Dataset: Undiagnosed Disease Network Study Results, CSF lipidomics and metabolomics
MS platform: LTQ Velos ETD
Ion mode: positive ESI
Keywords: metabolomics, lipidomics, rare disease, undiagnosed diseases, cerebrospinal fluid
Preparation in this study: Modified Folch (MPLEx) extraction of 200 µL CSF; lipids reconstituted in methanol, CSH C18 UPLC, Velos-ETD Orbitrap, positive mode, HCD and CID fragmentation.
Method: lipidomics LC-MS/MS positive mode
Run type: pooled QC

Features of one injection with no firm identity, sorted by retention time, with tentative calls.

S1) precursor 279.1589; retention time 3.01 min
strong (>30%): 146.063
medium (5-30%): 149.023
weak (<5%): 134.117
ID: Composition C16H23O4+; not identified further. This scan alone may not settle the call. Some main peaks are unassigned, so the spectrum may be mixed.

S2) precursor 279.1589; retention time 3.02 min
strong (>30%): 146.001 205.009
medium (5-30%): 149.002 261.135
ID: Best ion formula, uncertain: C16H23O4+. This scan alone may not settle the call. Some main peaks are unassigned, so the spectrum may be mixed.

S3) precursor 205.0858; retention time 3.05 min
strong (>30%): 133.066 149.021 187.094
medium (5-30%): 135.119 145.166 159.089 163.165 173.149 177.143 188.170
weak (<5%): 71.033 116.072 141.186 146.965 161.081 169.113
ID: Best ion formula, uncertain: C12H13O3+. This scan alone may not settle the call. Some main peaks are unassigned, so the spectrum may be mixed.

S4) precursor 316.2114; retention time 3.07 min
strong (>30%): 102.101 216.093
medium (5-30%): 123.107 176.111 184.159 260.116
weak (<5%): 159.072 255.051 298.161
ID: Composition C16H30NO5+; not identified further. This scan alone may not settle the call. Some main peaks are unassigned, so the spectrum may be mixed.

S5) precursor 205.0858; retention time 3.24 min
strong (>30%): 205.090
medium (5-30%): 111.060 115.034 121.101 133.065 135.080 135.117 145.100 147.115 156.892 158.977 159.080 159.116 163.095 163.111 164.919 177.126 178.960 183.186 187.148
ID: Composition C12H13O3+; not identified further. This scan alone may not settle the call.

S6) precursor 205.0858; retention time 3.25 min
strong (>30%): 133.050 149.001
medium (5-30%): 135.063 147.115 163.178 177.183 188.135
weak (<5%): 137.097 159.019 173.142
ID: Composition C12H13O3+; not identified further. Possibly formed in the source. Some main peaks are unassigned, so the spectrum may be mixed.

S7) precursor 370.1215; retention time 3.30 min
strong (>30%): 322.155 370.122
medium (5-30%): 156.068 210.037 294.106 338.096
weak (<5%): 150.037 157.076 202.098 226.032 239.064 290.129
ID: Tentative formulas, best first: C19H20N3O3S+ (100% of fragment height). Top candidate: [M+H]+ of C19H19N3O3S. Under C19H20N3O3S+: assigned ions: 338.096 C18H16N3O2S+, 322.155 C19H20N3O2+, 294.106 C17H16N3S+, 290.129 C18H16N3O+, 210.037 C13H8NS+, 150.037 C8H8NS+. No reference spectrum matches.

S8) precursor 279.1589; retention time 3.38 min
strong (>30%): 149.023 [C8H5O3+]
medium (5-30%): 166.122 279.156
ID: Tentatively Dibutyl phthalate, CCCCOC(=O)c1ccccc1C(=O)OCCCC or a related isomer (C16H22O4, [M+H]+). Class: Benzene and substituted derivatives. Confidence 0.53.
Candidates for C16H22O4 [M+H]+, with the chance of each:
  0.49 Dibutyl phthalate, CCCCOC(=O)c1ccccc1C(=O)OCCCC
  0.03 Diisobutyl phthalate, CC(C)COC(=O)c1ccccc1C(=O)OCC(C)C
  0.03 Octyl hydrogen phthalate, CCCCCCCCOC(=O)c1ccccc1C(=O)O
  0.45 not listed

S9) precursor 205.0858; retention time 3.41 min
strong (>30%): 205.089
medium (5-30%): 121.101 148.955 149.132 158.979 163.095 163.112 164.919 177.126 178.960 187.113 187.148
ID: Best ion formula, uncertain: C12H13O3+. This scan alone may not settle the call.

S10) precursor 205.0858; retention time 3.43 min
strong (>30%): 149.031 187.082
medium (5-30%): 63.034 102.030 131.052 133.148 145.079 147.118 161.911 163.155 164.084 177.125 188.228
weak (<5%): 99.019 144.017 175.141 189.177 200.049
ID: Best ion formula, uncertain: C12H13O3+. This scan alone may not settle the call. Some main peaks are unassigned, so the spectrum may be mixed.

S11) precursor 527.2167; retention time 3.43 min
strong (>30%): 127.015 [C2H8O4P+] 227.068 [C7H16O6P+] 245.094 [C11H18O4P+] 401.209 [C20H34O6P+]
medium (5-30%): 179.047 [C6H12O4P+] 189.031 [C7H10O4P+] 197.057 [C6H14O5P+] 241.063 [C11H14O4P+]
weak (<5%): 101.060 301.156 345.147 527.216 [precursor]
ID: C22H41O10P2+; most likely C22H40O10P2 as [M+H]+. No structure assigned. Confidence 0.81.
Candidates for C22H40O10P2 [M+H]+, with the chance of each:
  0.14 COP(=O)(OC)OCC(CO)(CO)COP(=O)(OC)Oc1ccc(C(C)(C)C)cc1C(C)(C)C (in silico)
  0.86 not listed

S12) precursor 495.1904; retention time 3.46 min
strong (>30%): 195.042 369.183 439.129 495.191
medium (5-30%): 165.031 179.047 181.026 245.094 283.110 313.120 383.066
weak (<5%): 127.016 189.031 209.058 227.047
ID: Losses from the precursor: C4H8 to 439.129. Tentative formulas, best first: C21H37O9P2+ (98% of fragment height). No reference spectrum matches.

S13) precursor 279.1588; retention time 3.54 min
strong (>30%): 149.023 [C8H5O3+]
weak (<5%): 201.046
ID: C16H23O4+; most likely C16H22O4 as [M+H]+. No structure assigned. Class: Benzene and substituted derivatives. Confidence 0.71.
Candidates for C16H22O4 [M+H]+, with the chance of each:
  0.27 Dibutyl phthalate, CCCCOC(=O)c1ccccc1C(=O)OCCCC
  0.04 Diisobutyl phthalate, CC(C)COC(=O)c1ccccc1C(=O)OCC(C)C
  0.04 Octyl hydrogen phthalate, CCCCCCCCOC(=O)c1ccccc1C(=O)O
  0.65 not listed

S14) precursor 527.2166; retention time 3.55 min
strong (>30%): 127.016 [C2H8O4P+] 227.068 [C7H16O6P+] 245.094 [C11H18O4P+] 401.209 [C20H34O6P+]
medium (5-30%): 179.047 [C6H12O4P+] 189.031 [C7H10O4P+] 197.058 [C6H14O5P+] 241.063 [C11H14O4P+]
weak (<5%): 101.060 [C5H9O2+] 301.156 345.146 527.217 [precursor]
ID: C22H41O10P2+; most likely C22H40O10P2 as [M+H]+. No structure assigned. Confidence 0.81.
Candidates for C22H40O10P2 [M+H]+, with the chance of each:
  0.14 COP(=O)(OC)OCC(CO)(CO)COP(=O)(OC)Oc1ccc(C(C)(C)C)cc1C(C)(C)C (in silico)
  0.86 not listed

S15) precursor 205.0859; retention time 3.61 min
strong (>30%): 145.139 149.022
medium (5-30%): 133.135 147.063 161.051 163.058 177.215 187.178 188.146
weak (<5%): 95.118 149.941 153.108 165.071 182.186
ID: Best ion formula, uncertain: C12H13O3+. This scan alone may not settle the call. Some main peaks are unassigned, so the spectrum may be mixed.

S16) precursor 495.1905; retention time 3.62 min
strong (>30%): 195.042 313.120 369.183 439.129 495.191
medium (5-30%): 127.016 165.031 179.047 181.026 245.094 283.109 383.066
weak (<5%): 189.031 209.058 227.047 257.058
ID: Losses from the precursor: C4H8 to 439.129. Tentative formulas, best first: C21H37O9P2+ (100% of fragment height). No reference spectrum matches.

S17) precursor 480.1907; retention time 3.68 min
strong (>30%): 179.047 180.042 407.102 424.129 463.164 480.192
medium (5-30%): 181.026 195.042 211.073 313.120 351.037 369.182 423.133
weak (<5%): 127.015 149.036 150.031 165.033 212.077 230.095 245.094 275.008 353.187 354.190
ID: Losses from the precursor: NH3 to 463.164, C4H8 to 424.129. Tentative formulas, best first: C20H36NO8P2+ (94% of fragment height). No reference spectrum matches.

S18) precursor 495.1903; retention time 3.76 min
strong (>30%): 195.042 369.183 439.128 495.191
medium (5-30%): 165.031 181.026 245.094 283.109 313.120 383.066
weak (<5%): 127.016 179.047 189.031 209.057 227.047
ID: Losses from the precursor: C4H8 to 439.128. Tentative formulas, best first: C21H37O9P2+ (100% of fragment height). Top candidate: [M+H]+ of C21H36O9P2. Under C21H37O9P2+: main product ions: 439.128 C17H29O9P2+, 383.066 C13H21O9P2+, 369.183 C19H30O5P+, 313.120 C15H22O5P+, 283.109 C14H20O4P+, 245.094 C11H18O4P+, 195.042 C6H12O5P+, 181.026 C5H10O5P+, 179.047 C6H12O4P+, 165.031 C5H10O4P+, 127.016 C2H8O4P+. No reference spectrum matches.

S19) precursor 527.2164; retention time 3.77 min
strong (>30%): 127.015 [C2H8O4P+] 227.068 [C7H16O6P+] 245.094 [C11H18O4P+] 401.209 [C20H34O6P+]
medium (5-30%): 179.047 [C6H12O4P+] 189.031 [C7H10O4P+] 197.057 [C6H14O5P+] 241.062 [C11H14O4P+]
weak (<5%): 101.059 [C5H9O2+] 301.156 345.146 527.216 [precursor]
ID: C22H41O10P2+; most likely C22H40O10P2 as [M+H]+. No structure assigned. Confidence 0.81.
Candidates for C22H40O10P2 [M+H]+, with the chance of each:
  0.14 COP(=O)(OC)OCC(CO)(CO)COP(=O)(OC)Oc1ccc(C(C)(C)C)cc1C(C)(C)C (in silico)
  0.86 not listed
